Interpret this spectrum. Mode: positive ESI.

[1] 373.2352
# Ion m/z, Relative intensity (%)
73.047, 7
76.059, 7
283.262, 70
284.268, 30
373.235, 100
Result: Tentative composition C21H34NaO4+. This scan alone may not settle the call. Some main peaks are unassigned, so the spectrum may be mixed. Observed at 6.8 min.

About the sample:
Source: Mus musculus
Instrument: Q Exactive
Extract: methanol-water (1:1)
Sex: female
Method: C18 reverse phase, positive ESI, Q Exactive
Material: ovary
Data set: ABX 3D Mouse Plates 17-21
